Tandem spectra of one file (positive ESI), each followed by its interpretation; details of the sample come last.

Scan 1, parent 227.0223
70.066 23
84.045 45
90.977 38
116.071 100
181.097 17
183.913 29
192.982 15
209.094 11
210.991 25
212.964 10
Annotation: Likely inorganic or metal-containing ion. A better scan would help confirm this. The spectrum may be mixed. Retention 4.0 min. Collision energy 32.

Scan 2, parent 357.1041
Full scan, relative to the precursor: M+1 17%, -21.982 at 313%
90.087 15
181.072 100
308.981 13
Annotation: Ion formula probably C13H17N4O8+. Retention 4.0 min. Collision energy 32.
Annotated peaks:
- 181.072: C7H9N4O2+

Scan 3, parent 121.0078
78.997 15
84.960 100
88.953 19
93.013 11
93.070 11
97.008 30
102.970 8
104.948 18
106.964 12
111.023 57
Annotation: Reads as calcium adduct ion (CaC4H5N2+). The spectrum may be mixed. Retention 4.0 min. Collision energy 32.

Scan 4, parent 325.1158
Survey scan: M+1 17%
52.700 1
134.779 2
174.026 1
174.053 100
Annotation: Likely Acetaminophen, CC(=O)Nc1ccc(O)cc1 (C8H9NO2, [2M+Na]+). Another ion of the same compound would help confirm this. Retention 4.0 min. Collision energy 32.
Annotated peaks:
- 174.053: C8H9NNaO2+

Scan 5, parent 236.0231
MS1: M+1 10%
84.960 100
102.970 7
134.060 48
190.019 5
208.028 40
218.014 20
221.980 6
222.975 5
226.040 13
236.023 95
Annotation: Precursor loses H2O to 218.014, CO to 208.028. Formula: undetermined. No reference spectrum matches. Retention 4.0 min. Collision energy 32.

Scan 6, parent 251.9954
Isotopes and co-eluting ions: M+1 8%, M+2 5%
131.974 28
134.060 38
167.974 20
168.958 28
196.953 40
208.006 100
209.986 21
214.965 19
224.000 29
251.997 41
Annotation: Precursor loses CO to 224.000, CO2 to 208.006. Formula: undetermined. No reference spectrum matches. Retention 4.0 min. Collision energy 32.

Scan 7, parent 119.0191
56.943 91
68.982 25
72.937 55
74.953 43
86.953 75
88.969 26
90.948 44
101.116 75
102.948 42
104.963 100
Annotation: Likely inorganic or metal-containing ion. The spectrum may be mixed. Retention 4.0 min. Collision energy 32.

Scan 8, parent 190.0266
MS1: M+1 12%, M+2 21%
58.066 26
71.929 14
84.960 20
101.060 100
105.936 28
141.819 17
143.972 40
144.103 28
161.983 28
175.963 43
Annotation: Likely inorganic or metal-containing ion. Retention 4.0 min. Collision energy 32.

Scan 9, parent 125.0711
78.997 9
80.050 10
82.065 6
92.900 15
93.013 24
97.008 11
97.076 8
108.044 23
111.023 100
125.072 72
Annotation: Ion formula probably C6H9N2O+. The call may need more than this one scan. The spectrum may be mixed. Retention 4.0 min. Collision energy 32.

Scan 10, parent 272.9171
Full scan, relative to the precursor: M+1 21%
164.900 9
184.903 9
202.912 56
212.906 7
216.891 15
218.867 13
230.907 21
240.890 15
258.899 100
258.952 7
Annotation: Likely inorganic or metal-containing ion. Retention 4.0 min. Collision energy 32.

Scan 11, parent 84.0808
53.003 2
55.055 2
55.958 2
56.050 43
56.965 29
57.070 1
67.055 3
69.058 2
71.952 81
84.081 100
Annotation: The ion is C5H10N+. The spectrum may be mixed. Retention 4.0 min. Collision energy 32.

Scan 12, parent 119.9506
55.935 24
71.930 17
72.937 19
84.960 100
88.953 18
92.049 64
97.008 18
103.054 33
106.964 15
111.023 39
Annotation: Likely inorganic or metal-containing ion. The spectrum may be mixed. Retention 4.0 min. Collision energy 32.

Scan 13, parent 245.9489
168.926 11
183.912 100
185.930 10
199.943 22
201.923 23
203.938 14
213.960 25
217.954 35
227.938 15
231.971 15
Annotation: Likely inorganic or metal-containing ion. The spectrum may be mixed. Retention 4.1 min. Collision energy 32.

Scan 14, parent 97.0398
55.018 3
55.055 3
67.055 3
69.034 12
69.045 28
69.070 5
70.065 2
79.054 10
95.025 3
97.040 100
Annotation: Ion C4H5N2O+, likely [M+H]+ of C4H4N2O; structure open. The spectrum may be mixed. Retention 4.1 min. Collision energy 32.

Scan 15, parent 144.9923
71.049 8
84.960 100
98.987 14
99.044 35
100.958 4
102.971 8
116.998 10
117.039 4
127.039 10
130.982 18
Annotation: Likely inorganic or metal-containing ion. The spectrum may be mixed. Retention 4.1 min. Collision energy 32.

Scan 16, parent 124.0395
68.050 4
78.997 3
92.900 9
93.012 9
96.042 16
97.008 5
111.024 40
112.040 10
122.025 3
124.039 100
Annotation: Ion formula probably C6H6NO2+. The call may need more than this one scan. The spectrum may be mixed. Retention 4.1 min. Collision energy 32.

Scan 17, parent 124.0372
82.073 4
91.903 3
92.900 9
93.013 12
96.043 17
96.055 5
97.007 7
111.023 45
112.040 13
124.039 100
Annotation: Precursor loses CO to 96.043. Formula: undetermined. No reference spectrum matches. The spectrum may be mixed. Retention 4.1 min. Collision energy 32.

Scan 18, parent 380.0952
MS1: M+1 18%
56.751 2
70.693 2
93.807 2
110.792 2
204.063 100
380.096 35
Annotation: Ion formula probably C15H19NNaO9+. A better scan would help confirm this. Retention 4.1 min. Collision energy 32.
Annotated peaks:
- 380.096: C15H19NNaO9+ (precursor)
- 204.063: C9H11NNaO3+
Candidates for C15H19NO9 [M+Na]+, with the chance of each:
- COc1cc(NC(C)=O)ccc1OC1OC(C(=O)O)C(O)C(O)C1O 8%
- 2-methoxyacetaminophen glucuronide, COc1cc(OC2OC(C(=O)O)C(O)C(O)C2O)ccc1NC(C)=O 3%
- CC(=O)Nc1cc(O)c(C)cc1OC1OC(C(=O)O)C(O)C(O)C1O 3%
- not listed 86%

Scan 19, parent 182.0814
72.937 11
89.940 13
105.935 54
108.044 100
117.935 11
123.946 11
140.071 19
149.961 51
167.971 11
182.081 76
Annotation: [M+H]+ of C9H11NO3; a weak lead is N-(4-hydroxy-3-methoxyphenyl)acetamide, COc1cc(NC(C)=O)ccc1O or something close to it. The spectrum may be mixed. Retention 4.1 min. Collision energy 32.

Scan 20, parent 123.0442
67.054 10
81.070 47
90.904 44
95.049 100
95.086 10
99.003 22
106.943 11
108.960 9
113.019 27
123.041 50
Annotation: Precursor loses CO to 95.049. Fragments with one fitting formula: 95.049 C6H7O+, 67.054 C5H7+. Formula: undetermined. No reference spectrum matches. The spectrum may be mixed. Retention 4.1 min. Collision energy 32.

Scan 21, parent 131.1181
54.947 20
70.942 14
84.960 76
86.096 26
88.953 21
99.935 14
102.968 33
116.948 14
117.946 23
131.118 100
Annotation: Likely inorganic or metal-containing ion. The spectrum may be mixed. Retention 4.1 min. Collision energy 32.

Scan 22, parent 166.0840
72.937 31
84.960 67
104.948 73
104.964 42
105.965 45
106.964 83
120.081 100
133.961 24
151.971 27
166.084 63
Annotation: The ion is C7H13NNaO2+. Another ion of the same compound would help confirm this. Some main peaks are unassigned, so the spectrum may be mixed. The spectrum may be mixed. Retention 4.1 min. Collision energy 32.

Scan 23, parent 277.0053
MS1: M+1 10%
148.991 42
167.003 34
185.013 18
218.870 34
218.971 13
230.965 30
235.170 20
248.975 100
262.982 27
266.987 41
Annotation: Likely inorganic or metal-containing ion. Retention 4.1 min. Collision energy 32.

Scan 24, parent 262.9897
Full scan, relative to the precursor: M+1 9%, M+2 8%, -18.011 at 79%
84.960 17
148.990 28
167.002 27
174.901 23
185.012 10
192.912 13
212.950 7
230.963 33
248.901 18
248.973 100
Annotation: Likely inorganic or metal-containing ion. Retention 4.1 min. Collision energy 32.

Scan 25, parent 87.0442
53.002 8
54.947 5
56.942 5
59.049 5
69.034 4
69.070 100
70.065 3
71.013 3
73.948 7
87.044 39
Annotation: Ion formula probably C4H7O2+. The call may need more than this one scan. Some main peaks are unassigned, so the spectrum may be mixed. The spectrum may be mixed. Retention 4.1 min. Collision energy 32.

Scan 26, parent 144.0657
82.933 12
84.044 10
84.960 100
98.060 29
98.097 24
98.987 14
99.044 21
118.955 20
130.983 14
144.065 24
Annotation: Ion formula probably C6H10NO3+. Another ion of the same compound would help confirm this. Some main peaks are unassigned, so the spectrum may be mixed. The spectrum may be mixed. Retention 4.1 min. Collision energy 32.

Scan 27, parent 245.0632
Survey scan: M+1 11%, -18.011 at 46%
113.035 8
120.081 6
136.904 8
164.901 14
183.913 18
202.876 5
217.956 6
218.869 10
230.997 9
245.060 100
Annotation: Fragments with one fitting formula: 113.035 C4H5N2O2+. Formula: undetermined. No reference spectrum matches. Retention 4.2 min. Collision energy 32.

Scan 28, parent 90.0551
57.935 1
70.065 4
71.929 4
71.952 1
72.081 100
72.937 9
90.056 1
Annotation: Ion formula probably C3H8NO2+. Some main peaks are unassigned, so the spectrum may be mixed. The spectrum may be mixed. Retention 4.2 min. Collision energy 32.

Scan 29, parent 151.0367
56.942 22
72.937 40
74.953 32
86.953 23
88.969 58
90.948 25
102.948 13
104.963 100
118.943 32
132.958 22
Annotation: Likely inorganic or metal-containing ion. The spectrum may be mixed. Retention 4.2 min. Collision energy 32.

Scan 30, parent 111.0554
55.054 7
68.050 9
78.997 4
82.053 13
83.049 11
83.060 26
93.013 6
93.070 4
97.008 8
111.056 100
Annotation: Ion C5H7N2O+, likely [M+H]+ of C5H6N2O; structure open. The spectrum may be mixed. Retention 4.2 min. Collision energy 32.
Annotated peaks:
- 111.056: C5H7N2O+ (precursor)
- 83.060: C4H7N2+ (loss of CO)
- 68.050: C4H6N+ (loss of HNCO)
- 55.054: C4H7+ (loss of CN2O)
Candidates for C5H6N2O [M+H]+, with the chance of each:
- Imidazole-4-acetaldehyde, O=CCc1c[nH]cn1 25%
- not listed 75%

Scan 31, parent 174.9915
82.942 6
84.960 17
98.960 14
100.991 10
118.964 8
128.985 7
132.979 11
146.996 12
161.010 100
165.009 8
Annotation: Formula: undetermined. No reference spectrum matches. The spectrum may be mixed. Retention 4.2 min. Collision energy 32.

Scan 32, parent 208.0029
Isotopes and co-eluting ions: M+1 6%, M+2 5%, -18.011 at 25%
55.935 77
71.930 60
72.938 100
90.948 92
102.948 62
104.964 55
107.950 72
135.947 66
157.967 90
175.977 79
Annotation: Likely inorganic or metal-containing ion. Retention 4.2 min. Collision energy 32.

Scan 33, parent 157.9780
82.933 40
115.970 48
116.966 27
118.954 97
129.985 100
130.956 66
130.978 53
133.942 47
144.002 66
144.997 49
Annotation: Likely inorganic or metal-containing ion. The spectrum may be mixed. Retention 4.2 min. Collision energy 32.

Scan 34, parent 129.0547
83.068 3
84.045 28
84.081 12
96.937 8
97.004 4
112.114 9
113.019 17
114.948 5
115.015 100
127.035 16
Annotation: Fragments with one fitting formula: 84.045 C4H6NO+. Commonly read as 84.045 (glutamate or glutamine fragment), though other structures fit. Formula: undetermined. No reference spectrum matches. The spectrum may be mixed. Retention 4.3 min. Collision energy 32.

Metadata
Sample origin: Homo sapiens
Instrument: Thermo Q Exactive HF-X Orbitrap
Material: NIST SRM 1950 blood plasma
Run type: standard
Run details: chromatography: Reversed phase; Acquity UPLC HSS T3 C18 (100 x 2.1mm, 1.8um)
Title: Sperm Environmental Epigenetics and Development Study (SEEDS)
